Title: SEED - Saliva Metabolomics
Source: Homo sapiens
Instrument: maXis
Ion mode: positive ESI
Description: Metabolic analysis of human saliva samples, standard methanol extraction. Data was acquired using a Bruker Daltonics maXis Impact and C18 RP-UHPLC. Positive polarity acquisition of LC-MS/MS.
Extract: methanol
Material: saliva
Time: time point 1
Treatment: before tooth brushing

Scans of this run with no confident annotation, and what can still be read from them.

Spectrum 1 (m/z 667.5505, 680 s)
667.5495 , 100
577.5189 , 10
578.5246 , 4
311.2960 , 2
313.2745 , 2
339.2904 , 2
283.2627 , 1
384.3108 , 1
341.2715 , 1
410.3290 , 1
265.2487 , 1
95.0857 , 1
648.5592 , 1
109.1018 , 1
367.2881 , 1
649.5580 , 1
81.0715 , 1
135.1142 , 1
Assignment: Low-mass fragments fit 109.1018 C8H13+, 95.0857 C7H11+.

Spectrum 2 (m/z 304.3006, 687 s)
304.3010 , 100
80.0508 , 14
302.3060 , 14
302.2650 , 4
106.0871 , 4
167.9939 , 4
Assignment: Tentative composition C21H38N+.

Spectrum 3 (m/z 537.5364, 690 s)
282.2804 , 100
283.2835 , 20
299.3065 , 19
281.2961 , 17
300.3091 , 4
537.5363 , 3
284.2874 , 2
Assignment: Tentatively N-[2-(hexadecanoylamino)ethyl]hexadecanamide, CCCCCCCCCCCCCCCC(=O)NCCNC(=O)CCCCCCCCCCCCCCC or a related isomer (C34H68N2O2, [M+H]+). Likely class: Fatty Acyls.
Peaks: 537.5363 = C34H69N2O2+ precursor | 299.3065 = C18H39N2O+ | 282.2804 = C18H36NO+ | 281.2961 = C18H37N2+
Chance of each structure for C34H68N2O2 [M+H]+: N-[2-(hexadecanoylamino)ethyl]hexadecanamide, CCCCCCCCCCCCCCCC(=O)NCCNC(=O)CCCCCCCCCCCCCCC, p=0.68 | not listed, p=0.32

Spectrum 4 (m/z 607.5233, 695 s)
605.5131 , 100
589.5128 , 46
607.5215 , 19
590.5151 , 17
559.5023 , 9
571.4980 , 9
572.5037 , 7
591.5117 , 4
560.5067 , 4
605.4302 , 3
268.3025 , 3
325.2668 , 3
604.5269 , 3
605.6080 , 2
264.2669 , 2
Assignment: Reads as inorganic or metal-containing ion.

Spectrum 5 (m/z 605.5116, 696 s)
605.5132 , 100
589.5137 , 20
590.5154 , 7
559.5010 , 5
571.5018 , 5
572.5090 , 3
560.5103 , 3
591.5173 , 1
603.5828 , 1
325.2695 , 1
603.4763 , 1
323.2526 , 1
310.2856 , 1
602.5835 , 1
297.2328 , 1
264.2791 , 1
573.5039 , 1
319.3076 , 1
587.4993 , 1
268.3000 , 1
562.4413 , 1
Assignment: Reads as inorganic or metal-containing ion.

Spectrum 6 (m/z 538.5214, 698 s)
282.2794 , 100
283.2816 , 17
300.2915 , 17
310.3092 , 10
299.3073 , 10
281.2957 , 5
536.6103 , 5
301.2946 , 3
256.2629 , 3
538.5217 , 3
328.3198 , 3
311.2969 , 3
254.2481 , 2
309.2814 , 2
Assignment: Candidate ion formulas, none certain: C34H68NO3+, score 0.46.

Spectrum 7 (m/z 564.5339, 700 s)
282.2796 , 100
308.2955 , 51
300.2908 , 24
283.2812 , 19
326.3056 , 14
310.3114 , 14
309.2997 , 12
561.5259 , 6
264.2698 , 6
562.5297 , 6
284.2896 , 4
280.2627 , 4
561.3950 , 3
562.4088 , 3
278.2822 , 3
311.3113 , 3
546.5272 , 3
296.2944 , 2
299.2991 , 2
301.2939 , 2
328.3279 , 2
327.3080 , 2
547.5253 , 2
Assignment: C36H70NO3+; most likely C36H69NO3 as [M+H]+. No structure assigned. Likely class: Fatty Acyls.
Peaks: 326.3056 = C20H40NO2+ | 310.3114 = C20H40NO+ | 308.2955 = C20H38NO+ | 300.2908 = C18H38NO2+ | 282.2796 = C18H36NO+ | 264.2698 = C18H34N+
Chance of each structure for C36H69NO3 [M+H]+: CCCCCCCCC=CCCCCCCCC(=O)OCCNC(=O)CCCCCCCCCCCCCCC (in silico), p=0.10 | CCCCCCCCC=CCCCCCCCC(=O)NCCOC(=O)CCCCCCCCCCCCCCC (in silico), p=0.09 | N-hexadecanoyl-N-(2-hydroxyethyl)octadec-9-enamide, CCCCCCCCC=CCCCCCCCC(=O)N(CCO)C(=O)CCCCCCCCCCCCCCC, p=0.05 | not listed, p=0.76

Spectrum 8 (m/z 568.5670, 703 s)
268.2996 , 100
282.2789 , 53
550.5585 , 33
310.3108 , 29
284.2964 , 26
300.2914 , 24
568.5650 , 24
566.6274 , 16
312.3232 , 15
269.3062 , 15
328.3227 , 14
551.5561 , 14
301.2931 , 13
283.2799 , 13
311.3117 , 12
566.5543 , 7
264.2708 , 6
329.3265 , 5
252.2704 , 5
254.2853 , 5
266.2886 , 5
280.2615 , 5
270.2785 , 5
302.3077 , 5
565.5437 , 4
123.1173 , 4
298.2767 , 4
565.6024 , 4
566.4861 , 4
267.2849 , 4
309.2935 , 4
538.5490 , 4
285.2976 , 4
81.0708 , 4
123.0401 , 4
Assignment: Tentative composition C36H74NO3+. This scan alone may not settle the call.
Peaks: 568.5650 = C36H74NO3+ precursor | 550.5585 = C36H72NO2+ (H2O lost) | 328.3227 = C20H42NO2+ | 310.3108 = C20H40NO+ | 300.2914 = C18H38NO2+ | 284.2964 = C18H38NO+ | 282.2789 = C18H36NO+ | 270.2785 = C17H36NO+ | 268.2996 = C18H38N+ | 254.2853 = C17H36N+ | 252.2704 = C17H34N+ | 123.1173 = C9H15+

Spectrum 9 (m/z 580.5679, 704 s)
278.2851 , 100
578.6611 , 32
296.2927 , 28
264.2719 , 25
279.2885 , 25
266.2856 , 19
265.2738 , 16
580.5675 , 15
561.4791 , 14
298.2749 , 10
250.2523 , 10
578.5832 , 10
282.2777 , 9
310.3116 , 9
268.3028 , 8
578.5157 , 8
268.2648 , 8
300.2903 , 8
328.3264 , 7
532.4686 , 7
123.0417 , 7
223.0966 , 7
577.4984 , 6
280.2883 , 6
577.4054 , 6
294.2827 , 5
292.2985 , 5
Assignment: Probably Cer 37:1;O2, C37H73NO3, as [M+H]+.

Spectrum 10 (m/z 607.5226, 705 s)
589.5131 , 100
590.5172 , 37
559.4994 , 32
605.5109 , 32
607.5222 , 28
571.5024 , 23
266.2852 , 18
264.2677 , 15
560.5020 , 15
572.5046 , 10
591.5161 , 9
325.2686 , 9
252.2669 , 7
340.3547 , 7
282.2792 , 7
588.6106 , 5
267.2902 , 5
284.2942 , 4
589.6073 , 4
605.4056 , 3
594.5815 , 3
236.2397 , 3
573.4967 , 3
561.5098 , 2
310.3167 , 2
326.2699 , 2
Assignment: Reads as inorganic or metal-containing ion.

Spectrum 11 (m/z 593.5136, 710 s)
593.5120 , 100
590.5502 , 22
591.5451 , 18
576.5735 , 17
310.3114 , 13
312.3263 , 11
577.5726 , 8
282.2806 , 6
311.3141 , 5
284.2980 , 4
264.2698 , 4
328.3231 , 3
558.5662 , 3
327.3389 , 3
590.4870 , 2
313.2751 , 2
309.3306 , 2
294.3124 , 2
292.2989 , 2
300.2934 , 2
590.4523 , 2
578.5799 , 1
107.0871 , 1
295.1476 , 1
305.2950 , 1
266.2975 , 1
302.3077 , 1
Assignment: Reads as inorganic or metal-containing ion. This scan alone may not settle the call.

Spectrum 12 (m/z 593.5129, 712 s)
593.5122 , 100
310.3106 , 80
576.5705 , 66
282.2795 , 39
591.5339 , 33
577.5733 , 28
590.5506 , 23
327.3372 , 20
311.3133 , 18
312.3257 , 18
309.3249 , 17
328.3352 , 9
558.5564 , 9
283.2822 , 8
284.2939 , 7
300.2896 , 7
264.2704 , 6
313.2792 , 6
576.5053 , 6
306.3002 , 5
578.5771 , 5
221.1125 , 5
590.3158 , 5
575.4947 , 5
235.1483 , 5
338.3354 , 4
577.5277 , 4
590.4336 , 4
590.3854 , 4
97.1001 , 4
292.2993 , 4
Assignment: Reads as inorganic or metal-containing ion. This scan alone may not settle the call.

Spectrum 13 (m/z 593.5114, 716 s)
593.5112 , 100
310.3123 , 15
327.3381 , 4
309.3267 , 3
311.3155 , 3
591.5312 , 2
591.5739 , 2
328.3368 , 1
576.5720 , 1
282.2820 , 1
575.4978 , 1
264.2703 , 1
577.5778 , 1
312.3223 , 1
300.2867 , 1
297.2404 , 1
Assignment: Reads as inorganic or metal-containing ion. This scan alone may not settle the call.

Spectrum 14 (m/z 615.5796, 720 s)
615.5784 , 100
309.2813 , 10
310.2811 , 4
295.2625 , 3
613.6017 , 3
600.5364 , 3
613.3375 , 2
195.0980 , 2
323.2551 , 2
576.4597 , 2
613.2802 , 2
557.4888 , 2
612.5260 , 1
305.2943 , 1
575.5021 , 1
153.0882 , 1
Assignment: Tentative composition C38H76N2NaO2+. Another ion of the same compound would help confirm this.

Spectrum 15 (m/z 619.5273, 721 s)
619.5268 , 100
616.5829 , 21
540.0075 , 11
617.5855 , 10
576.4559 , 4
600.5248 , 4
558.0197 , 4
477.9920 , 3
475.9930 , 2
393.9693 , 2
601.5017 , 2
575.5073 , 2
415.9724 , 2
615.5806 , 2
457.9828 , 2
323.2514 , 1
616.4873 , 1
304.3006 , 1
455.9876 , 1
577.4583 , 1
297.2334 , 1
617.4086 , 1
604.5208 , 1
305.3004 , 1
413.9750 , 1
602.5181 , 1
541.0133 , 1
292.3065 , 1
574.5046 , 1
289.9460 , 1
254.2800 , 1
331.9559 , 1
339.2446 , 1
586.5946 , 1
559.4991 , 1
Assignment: Reads as inorganic or metal-containing ion. This scan alone may not settle the call.

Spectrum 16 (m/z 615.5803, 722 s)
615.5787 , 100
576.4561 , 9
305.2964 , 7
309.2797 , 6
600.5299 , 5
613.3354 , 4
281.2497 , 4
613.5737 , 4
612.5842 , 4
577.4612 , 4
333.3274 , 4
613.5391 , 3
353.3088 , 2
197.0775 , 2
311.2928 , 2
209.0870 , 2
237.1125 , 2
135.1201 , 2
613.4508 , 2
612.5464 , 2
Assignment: Tentative composition C38H76N2NaO2+. Another ion of the same compound would help confirm this.

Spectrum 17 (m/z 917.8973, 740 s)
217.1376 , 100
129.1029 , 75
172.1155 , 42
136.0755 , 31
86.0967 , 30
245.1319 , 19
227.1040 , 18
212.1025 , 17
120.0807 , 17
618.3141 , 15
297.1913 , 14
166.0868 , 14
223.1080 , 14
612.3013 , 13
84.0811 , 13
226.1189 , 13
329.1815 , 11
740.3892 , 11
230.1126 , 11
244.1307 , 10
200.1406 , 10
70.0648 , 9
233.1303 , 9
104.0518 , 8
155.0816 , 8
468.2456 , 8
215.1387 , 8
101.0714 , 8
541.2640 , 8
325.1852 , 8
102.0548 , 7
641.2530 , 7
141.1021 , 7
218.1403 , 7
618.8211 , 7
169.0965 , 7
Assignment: Low-mass fragments fit 129.1029 C6H13N2O+, 120.0807 C8H10N+, 102.0548 C4H8NO2+, 101.0714 C4H9N2O+, 86.0967 C5H12N+, 84.0811 C5H10N+, 70.0648 C4H8N+. Commonly read as 120.0807 (phenylalanine immonium), 86.0967 (leucine or isoleucine immonium), though other structures fit.

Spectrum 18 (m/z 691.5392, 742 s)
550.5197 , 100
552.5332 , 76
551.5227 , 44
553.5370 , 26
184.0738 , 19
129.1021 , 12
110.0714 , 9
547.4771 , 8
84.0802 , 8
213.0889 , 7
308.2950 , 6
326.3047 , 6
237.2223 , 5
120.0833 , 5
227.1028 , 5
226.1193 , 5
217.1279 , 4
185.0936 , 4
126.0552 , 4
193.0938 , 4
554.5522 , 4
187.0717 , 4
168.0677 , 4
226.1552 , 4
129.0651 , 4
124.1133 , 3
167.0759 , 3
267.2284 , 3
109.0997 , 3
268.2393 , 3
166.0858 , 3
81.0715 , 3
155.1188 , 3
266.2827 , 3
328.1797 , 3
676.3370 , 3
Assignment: Tentative composition C37H76N2O7P+.
Peaks: 550.5197 = C35H68NO3+ | 326.3047 = C20H40NO2+ | 308.2950 = C20H38NO+ | 237.2223 = C16H29O+ | 227.1028 = C10H15N2O4+ | 213.0889 = C7H18O5P+ | 185.0936 = C6H18O4P+ | 184.0738 = C5H15NO4P+ | 129.1021 = C6H13N2O+ | 84.0802 = C5H10N+
